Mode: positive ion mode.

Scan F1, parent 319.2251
67.055:23 "C5H7+"
71.086:26 "C5H11+"
79.055:18 "C6H7+"
81.070:38 "C6H9+"
91.054:20 "C7H7+"
93.070:18 "C7H9+"
95.086:20 "C7H11+"
105.070:20 "C8H9+"
107.086:29 "C8H11+"
109.065:22 "C7H9O+"
121.101:19 "C9H13+ loss of C9H19NaO3"
131.086:21 "C10H11+ loss of C8H21NaO3"
133.101:30 "C10H13+ loss of C8H19NaO3"
149.096:32 "C10H13O+ loss of C8H19NaO2"
151.039:45
151.112:28 "C10H15O+ loss of C8H17NaO2"
203.105:22 "C11H16NaO2+ loss of C7H16O"
257.267:67
273.184:19
301.181:34
301.216:34
319.225:1000 "precursor"
ID: Tentative composition C18H32NaO3+. Another ion of the same compound would help confirm this. Confidence 0.89. Observed at 4.4 min.

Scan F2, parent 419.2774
57.070:77 "C4H9+"
69.070:307 "C5H9+"
81.070:116 "C6H9+"
83.086:128 "C6H11+"
85.065:74 "C5H9O+"
89.060:266
93.070:74 "C7H9+"
95.050:67 "C6H7O+"
95.086:123 "C7H11+"
97.101:139 "C7H13+"
107.085:69 "C8H11+"
109.066:66 "C7H9O+"
109.101:83 "C8H13+"
111.117:79 "C8H15+"
123.081:88 "C8H11O+"
127.112:71 "C8H15O+"
133.086:166
145.101:75 "C11H13+"
149.096:86 "C10H13O+"
153.092:71 "C9H13O2+"
388.212:73
419.279:1000 "precursor"
ID: Tentative composition C23H40NaO5+. A better scan would help confirm this. Confidence 0.65. Observed at 4.4 min.
Chance of each structure for C23H40O5 [M+Na]+: 0.21 CC1CCC2C3(C)COC(C)(C)OC3CCC2(C)C12CCC(CO)(CCO)O2; 0.08 Pimilprost, CCCCC(C)CC(O)C=CC1C(O)CC2CC(CCOCC(=O)OC)CC21; 0.71 something else

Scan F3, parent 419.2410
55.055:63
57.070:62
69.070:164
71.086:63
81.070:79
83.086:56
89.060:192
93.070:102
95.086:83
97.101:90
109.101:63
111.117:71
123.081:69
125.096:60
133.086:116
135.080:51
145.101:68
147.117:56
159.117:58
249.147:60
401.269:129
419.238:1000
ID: Low-mass fragments fit 159.117 C12H15+, 147.117 C11H15+, 145.101 C11H13+, 135.080 C9H11O+, 133.086 C6H13O3+, 125.096 C8H13O+, 123.081 C8H11O+, 111.117 C8H15+, 109.101 C8H13+, 97.101 C7H13+, 95.086 C7H11+, 93.070 C7H9+, 89.060 C4H9O2+, 83.086 C6H11+, 81.070 C6H9+, 71.086 C5H11+, 69.070 C5H9+, 57.070 C4H9+, 55.055 C4H7+. Commonly read as 133.086 (polyethylene glycol unit), 89.060 (polyethylene glycol unit), though other structures fit. Observed at 4.4 min.

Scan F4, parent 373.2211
55.055:417 "C4H7+"
67.055:123 "C5H7+"
69.070:147 "C5H9+"
79.054:138 "C6H7+"
81.070:145 "C6H9+"
83.086:1000 "C6H11+"
93.070:188 "C7H9+"
97.101:456 "C7H13+"
107.086:186 "C8H11+"
109.102:64 "C8H13+"
111.080:363 "C7H11O+"
125.096:498 "C8H13O+"
129.091:188 "C7H13O2+"
139.076:66 "C8H11O2+"
143.106:70 "C8H15O2+"
157.086:112 "C8H13O3+"
171.102:62 "C9H15O3+"
175.097:372 "C8H15O4+ loss of C11H18O3"
189.113:302 "C9H17O4+ loss of C10H16O3"
213.112:103 "C11H17O4+ loss of C8H16O3"
227.128:89 "C12H19O4+ loss of C7H14O3"
245.139:187 "C12H21O5+ loss of C7H12O2"
ID: Tentative composition C19H33O7+. Confidence 0.88. Observed at 4.5 min.

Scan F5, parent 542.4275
55.055:108 "C4H7+"
57.070:95 "C4H9+"
59.050:65 "C3H7O+"
69.070:422 "C5H9+"
71.086:68 "C5H11+"
81.070:94 "C6H9+"
83.086:259 "C6H11+"
85.101:88 "C6H13+"
89.060:1000 "C4H9O2+"
95.085:110 "C7H11+"
97.101:245 "C7H13+"
109.101:110 "C8H13+"
111.117:251 "C8H15+"
123.117:86 "C9H15+"
125.096:111 "C8H13O+"
125.132:178 "C9H17+"
133.086:672 "C6H13O3+"
175.096:79 "C8H15O4+"
177.112:187 "C8H17O4+"
184.073:84
327.202:169 "C14H31O8+"
507.390:106 "C27H55O8+ loss of H2O + NH3"
ID: Ion C27H60NO9+, likely [M+NH4]+ of C27H56O9; structure open. Confidence 0.97. Observed at 4.5 min.
Chance of each structure for C27H56O9 [M+NH4]+: 0.09 CCCCCCCCCCCC(O)COCCOCCOCCOCCOCCOCCOCCO (in silico); 0.05 CCCCCCCCCCCCOCOCCOCCOCCOCCOCCOCCOCCO; 0.86 something else

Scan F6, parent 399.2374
55.055:116 "C4H7+"
57.034:55 "C3H5O+"
67.055:691 "C5H7+"
69.070:55 "C5H9+"
81.070:200 "C6H9+"
83.086:239 "C6H11+"
93.070:69 "C7H9+"
95.086:110 "C7H11+"
97.101:585 "C7H13+"
107.086:225 "C8H11+"
109.101:1000 "C8H13+"
111.081:73 "C7H11O+"
119.086:88 "C9H11+"
125.096:649 "C8H13O+"
135.081:56 "C9H11O+"
137.097:56 "C9H13O+"
155.107:91 "C9H15O2+"
171.102:116 "C9H15O3+"
173.117:220 "C9H17O3+"
189.112:504 "C9H17O4+"
227.129:208
399.239:542 "precursor"
ID: Ion C21H35O7+, likely [M+H]+ of C21H34O7; structure open. Confidence 0.72. Observed at 4.4 min.

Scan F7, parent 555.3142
55.055:122 "C4H7+"
59.050:105 "C3H7O+"
67.055:113 "C5H7+"
69.070:107 "C5H9+"
79.055:128 "C6H7+"
83.086:285 "C6H11+"
93.070:110 "C7H9+"
95.086:129 "C7H11+"
97.101:249 "C7H13+"
109.101:104 "C8H13+"
111.081:112 "C7H11O+"
125.096:376 "C8H13O+"
153.091:119 "C9H13O2+"
183.100:105
189.113:245 "C9H17O4+"
213.112:100 "C11H17O4+"
227.128:170 "C12H19O4+"
245.138:105 "C12H21O5+"
367.209:169 "C18H32NaO6+ loss of C9H16O4"
381.228:114 "C21H33O6+ loss of C6H15NaO4"
395.204:208 "C19H32NaO7+ loss of C8H16O3"
555.313:1000 "precursor"
ID: Tentative composition C27H48NaO10+. Observed at 4.4 min.

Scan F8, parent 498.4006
55.055:128 "C4H7+"
57.071:108 "C4H9+"
69.070:379 "C5H9+"
71.086:93 "C5H11+"
74.954:58
81.070:67 "C6H9+"
83.086:163 "C6H11+"
85.101:132 "C6H13+"
89.060:1000 "C4H9O2+"
95.085:145 "C7H11+"
97.101:256 "C7H13+"
107.085:81 "C8H11+"
109.101:80 "C8H13+"
111.117:261 "C8H15+"
125.133:108 "C9H17+"
133.086:693 "C6H13O3+"
177.113:141 "C8H17O4+"
283.177:377
405.018:61
463.363:241 "C25H51O7+ loss of H2O + NH3"
ID: [M+NH4]+ of C25H52O8; a weak lead is CCCCCCCCCCCOCCOCCOCCOCCOCCOCCOCCO or something close to it. Confidence 0.52. Observed at 4.5 min.
Chance of each structure for C25H52O8 [M+NH4]+: 0.10 CCCCCCCCCCCC(O)COCCOCCOCCOCCOCCOCCO (in silico); 0.04 CCCCCCCCCCCOCCOCCOCCOCCOCCOCCOCCO; 0.86 something else

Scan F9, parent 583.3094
55.055:79 "C4H7+"
69.070:47 "C5H9+"
81.070:37 "C6H9+"
83.086:160 "C6H11+"
97.101:190 "C7H13+"
107.085:106 "C8H11+"
111.080:115 "C7H11O+"
123.042:128 "C5H8NaO2+"
125.096:209 "C8H13O+"
171.101:53 "C9H15O3+"
175.096:51 "C8H15O4+"
183.099:100 "C8H16NaO3+"
189.112:93 "C9H17O4+"
197.078:124 "C8H14NaO4+"
211.094:270 "C9H16NaO4+"
213.113:118
227.128:168 "C12H19O4+"
395.204:270 "C19H32NaO7+ loss of C9H16O4"
409.222:230 "C22H33O7+ loss of C6H15NaO4"
423.197:94
437.215:53 "C21H34NaO8+ loss of C7H14O3"
583.309:1000 "precursor"
ID: Tentative composition C28H48NaO11+. Confidence 0.57. Observed at 4.5 min.

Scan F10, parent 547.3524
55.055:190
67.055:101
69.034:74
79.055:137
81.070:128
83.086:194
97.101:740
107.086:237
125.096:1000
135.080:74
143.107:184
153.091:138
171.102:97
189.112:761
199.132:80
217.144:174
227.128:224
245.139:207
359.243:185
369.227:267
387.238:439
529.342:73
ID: Ranked ion formulas (unconfirmed): C27H52N2O7P+ 0.22; C26H51N4O6S+ 0.11. Low-mass fragments fit 171.102 C9H15O3+, 143.107 C8H15O2+, 125.096 C8H13O+, 107.086 C8H11+, 97.101 C7H13+, 83.086 C6H11+, 81.070 C6H9+, 79.055 C6H7+, 69.034 C4H5O+, 67.055 C5H7+, 55.055 C4H7+. Observed at 4.6 min.

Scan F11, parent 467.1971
69.070:108 "C5H9+"
71.049:117 "C4H7O+"
81.070:126 "C6H9+"
83.049:119 "C5H7O+"
93.070:161 "C7H9+"
95.086:675 "C7H11+"
108.045:111 "C6H6NO+"
113.096:265 "C7H13O+"
121.101:157 "C9H13+"
125.096:111 "C8H13O+"
132.080:121 "C9H10N+"
139.112:431 "C9H15O+"
156.012:530 "C6H6NO2S+"
156.077:873 "C6H10N3O2+"
157.123:146 "C9H17O2+"
163.112:147 "C11H15O+"
218.024:186
236.034:108
311.081:304 "C12H15N4O4S+ loss of C9H16O2"
337.097:362 "C14H17N4O4S+ loss of C7H14O2"
449.185:333 "C21H29N4O5S+ loss of H2O"
467.197:1000 "precursor"
ID: Tentative composition C21H31N4O6S+. Confidence 0.59. Observed at 4.4 min.

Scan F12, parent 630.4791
55.055:79 "C4H7+"
57.070:118 "C4H9+"
69.070:365 "C5H9+"
71.086:93 "C5H11+"
81.071:101 "C6H9+"
83.086:198 "C6H11+"
85.101:78 "C6H13+"
87.044:99 "C4H7O2+"
89.060:1000 "C4H9O2+"
93.070:79 "C7H9+"
95.085:143 "C7H11+"
97.101:281 "C7H13+"
109.101:97 "C8H13+"
111.117:212 "C8H15+"
123.116:67 "C9H15+"
125.096:136 "C8H13O+"
125.133:87 "C9H17+"
133.086:792 "C6H13O3+"
177.112:219 "C8H17O4+"
205.814:59
227.128:102 "C12H19O4+"
415.253:73
ID: [M+NH4]+ of C31H64O11; a weak lead is CCCCCCCCCCCOCCOCCOCCOCCOCCOCCOCCOCCOCCOCCO or something close to it. Confidence 0.52. Observed at 4.5 min.
Chance of each structure for C31H64O11 [M+NH4]+: 0.07 CCCCCCCCCCCC(O)COCCOCCOCCOCCOCCOCCOCCOCCOCCO (in silico); 0.03 CCCCCCCCCCCOCCOCCOCCOCCOCCOCCOCCOCCOCCOCCO; 0.90 something else

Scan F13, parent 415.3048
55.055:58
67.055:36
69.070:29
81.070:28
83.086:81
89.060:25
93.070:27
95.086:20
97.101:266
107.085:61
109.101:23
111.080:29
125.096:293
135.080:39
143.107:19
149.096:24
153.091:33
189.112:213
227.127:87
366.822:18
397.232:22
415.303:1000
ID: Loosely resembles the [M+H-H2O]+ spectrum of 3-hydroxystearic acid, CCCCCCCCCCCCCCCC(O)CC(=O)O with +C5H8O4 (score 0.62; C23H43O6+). Ranked ion formulas (unconfirmed): C23H43O6+ 0.51. If right, neutral C23H42O6, [M+H]+. Assuming C23H43O6+: main product ions: 189.112 C9H17O4+, 153.091 C9H13O2+, 149.096 C10H13O+, 143.107 C8H15O2+, 135.080 C9H11O+, 125.096 C8H13O+, 111.080 C7H11O+, 109.101 C8H13+, 107.085 C8H11+, 97.101 C7H13+, 95.086 C7H11+, 93.070 C7H9+, 83.086 C6H11+, 81.070 C6H9+, 69.070 C5H9+, 67.055 C5H7+, 55.055 C4H7+. Observed at 4.5 min.

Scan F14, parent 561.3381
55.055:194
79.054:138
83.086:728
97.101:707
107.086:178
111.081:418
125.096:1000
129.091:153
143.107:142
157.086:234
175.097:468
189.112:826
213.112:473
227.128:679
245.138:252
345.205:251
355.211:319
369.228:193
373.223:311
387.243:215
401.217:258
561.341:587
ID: Ranked ion formulas (unconfirmed): C27H49N2O10+ 0.57. Assuming C27H49N2O10+: main product ions: 401.217 C20H33O8+, 373.223 C19H33O7+, 369.228 C20H33O6+, 355.211 C19H31O6+, 245.138 C12H21O5+, 227.128 C12H19O4+, 213.112 C11H17O4+, 189.112 C9H17O4+, 175.097 C8H15O4+, 157.086 C8H13O3+, 143.107 C8H15O2+, 129.091 C7H13O2+, 125.096 C8H13O+, 111.081 C7H11O+, 107.086 C8H11+, 97.101 C7H13+, 83.086 C6H11+, 79.054 C6H7+, 55.055 C4H7+. Observed at 4.5 min.

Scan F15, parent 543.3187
55.055:301 "C4H7+"
67.055:150 "C5H7+"
69.070:156 "C5H9+"
83.086:886 "C6H11+"
89.060:128 "C4H9O2+"
97.101:802 "C7H13+"
107.086:239 "C8H11+"
111.081:433 "C7H11O+"
125.096:1000 "C8H13O+"
129.091:207 "C7H13O2+"
135.080:106 "C9H11O+"
139.075:211 "C8H11O2+"
143.106:108 "C8H15O2+"
153.091:187 "C9H13O2+"
157.086:154 "C8H13O3+"
175.097:476 "C8H15O4+"
189.112:834 "C9H17O4+"
213.112:185 "C11H17O4+"
227.128:357 "C12H19O4+"
355.212:186 "C19H31O6+ loss of C9H16O4"
525.303:130
543.325:264
ID: Tentative composition C28H47O10+. A better scan would help confirm this. Confidence 0.62. Observed at 4.5 min.

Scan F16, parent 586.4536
55.055:104 "C4H7+"
57.070:126 "C4H9+"
59.050:64 "C3H7O+"
67.055:58 "C5H7+"
69.070:293 "C5H9+"
71.086:64 "C5H11+"
81.070:124 "C6H9+"
83.086:174 "C6H11+"
85.101:62 "C6H13+"
87.044:67 "C4H7O2+"
89.060:1000 "C4H9O2+"
95.086:127 "C7H11+"
97.101:217 "C7H13+"
109.101:87 "C8H13+"
111.117:186 "C8H15+"
123.117:73 "C9H15+"
125.096:105 "C8H13O+"
125.133:111 "C9H17+"
133.086:661 "C6H13O3+"
177.112:232 "C8H17O4+"
184.073:69
551.418:77
ID: [M+NH4]+ of C29H60O10; a weak lead is CCCCCCCCCCCOCCOCCOCCOCCOCCOCCOCCOCCOCCO or something close to it. Confidence 0.52. Observed at 4.5 min.
Chance of each structure for C29H60O10 [M+NH4]+: 0.11 CCCCCCCCCCCC(O)COCCOCCOCCOCCOCCOCCOCCOCCO (in silico); 0.05 CCCCCCCCCCCOCCOCCOCCOCCOCCOCCOCCOCCOCCO; 0.84 something else

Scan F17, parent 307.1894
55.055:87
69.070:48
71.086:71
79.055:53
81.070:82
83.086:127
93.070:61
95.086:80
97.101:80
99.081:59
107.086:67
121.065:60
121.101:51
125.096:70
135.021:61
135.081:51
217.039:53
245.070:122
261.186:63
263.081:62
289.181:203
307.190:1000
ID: Low-mass fragments fit 135.081 C9H11O+, 125.096 C8H13O+, 121.101 C9H13+, 121.065 C8H9O+, 107.086 C8H11+, 99.081 C6H11O+, 97.101 C7H13+, 95.086 C7H11+, 93.070 C7H9+, 83.086 C6H11+, 81.070 C6H9+, 79.055 C6H7+, 71.086 C5H11+, 69.070 C5H9+, 55.055 C4H7+. Observed at 4.4 min.

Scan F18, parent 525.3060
55.055:349 "C4H7+"
67.055:218 "C5H7+"
69.070:165 "C5H9+"
81.070:218 "C6H9+"
83.086:700 "C6H11+"
93.070:252 "C7H9+"
95.086:221 "C7H11+"
97.101:664 "C7H13+"
107.086:325 "C8H11+"
111.081:267 "C7H11O+"
125.096:991 "C8H13O+"
129.091:217 "C7H13O2+"
139.076:220 "C8H11O2+"
143.107:226 "C8H15O2+"
153.091:267 "C9H13O2+"
157.086:194 "C8H13O3+"
171.102:165 "C9H15O3+"
175.097:571 "C8H15O4+"
189.112:1000 "C9H17O4+"
213.112:150 "C11H17O4+"
227.129:314 "C12H19O4+"
525.303:426 "precursor"
ID: Tentative composition C28H45O9+. Another ion of the same compound would help confirm this. Confidence 0.70. Observed at 4.5 min.

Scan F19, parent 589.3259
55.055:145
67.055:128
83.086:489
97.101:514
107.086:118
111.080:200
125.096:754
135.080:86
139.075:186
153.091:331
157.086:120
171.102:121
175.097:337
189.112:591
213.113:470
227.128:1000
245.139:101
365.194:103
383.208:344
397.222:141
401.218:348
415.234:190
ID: Low-mass fragments fit 171.102 C9H15O3+, 157.086 C8H13O3+, 135.080 C9H11O+, 125.096 C8H13O+, 111.080 C7H11O+, 107.086 C8H11+, 97.101 C7H13+, 83.086 C6H11+, 67.055 C5H7+, 55.055 C4H7+. Observed at 4.6 min.

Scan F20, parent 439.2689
55.055:265 "C4H7+"
67.055:449 "C5H7+"
69.070:207 "C5H9+"
79.055:230 "C6H7+"
81.070:623 "C6H9+"
83.086:405 "C6H11+"
93.070:509 "C7H9+"
95.086:136 "C7H11+"
97.101:830 "C7H13+"
107.086:421 "C8H11+"
109.101:119 "C8H13+"
121.101:193 "C9H13+"
125.096:1000 "C8H13O+"
131.086:135 "C10H11+"
133.101:157 "C10H13+"
135.081:112 "C9H11O+"
135.117:115 "C10H15+"
149.132:334 "C11H17+"
159.117:138 "C12H15+"
189.112:629 "C9H17O4+"
227.128:300 "C12H19O4+"
439.272:686 "precursor"
ID: Tentative composition C24H39O7+. Confidence 0.74. Observed at 4.4 min.

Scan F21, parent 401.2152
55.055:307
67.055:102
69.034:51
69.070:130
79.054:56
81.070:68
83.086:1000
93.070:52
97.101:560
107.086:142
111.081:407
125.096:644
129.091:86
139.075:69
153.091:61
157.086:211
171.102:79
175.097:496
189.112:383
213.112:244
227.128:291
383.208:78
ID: Low-mass fragments fit 171.102 C9H15O3+, 157.086 C8H13O3+, 129.091 C7H13O2+, 125.096 C8H13O+, 111.081 C7H11O+, 107.086 C8H11+, 97.101 C7H13+, 93.070 C7H9+, 83.086 C6H11+, 81.070 C6H9+, 79.054 C6H7+, 69.070 C5H9+, 69.034 C4H5O+, 67.055 C5H7+, 55.055 C4H7+. Observed at 4.6 min.

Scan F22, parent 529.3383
55.055:285 "C4H7+"
67.055:119 "C5H7+"
69.034:56 "C4H5O+"
69.070:77 "C5H9+"
79.054:173 "C6H7+"
81.070:126 "C6H9+"
83.049:53 "C5H7O+"
83.086:248 "C6H11+"
93.070:46 "C7H9+"
97.101:777 "C7H13+"
107.085:215 "C8H11+"
125.096:1000 "C8H13O+"
135.081:55 "C9H11O+"
143.107:231 "C8H15O2+"
153.091:146 "C9H13O2+"
171.102:121 "C9H15O3+"
189.112:763 "C9H17O4+"
199.133:63 "C11H19O3+"
227.128:88 "C12H19O4+"
267.197:63 "C16H27O3+"
369.227:152 "C20H33O6+ loss of C8H16O3"
511.328:73 "C28H47O8+ loss of H2O"
ID: Tentative composition C28H49O9+. Another ion of the same compound would help confirm this. Confidence 0.58. Observed at 4.6 min.

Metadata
Species: Homo sapiens
MS platform: Q Exactive
Time: day 14
Clinical group: Staphylococcus aureus device infection
Material: skin swab
Treatment: bacteriophage therapy with antibiotics
Extract: ethanol-water (1:1)
Method: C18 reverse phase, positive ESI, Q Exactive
Data set: Bacteriophage
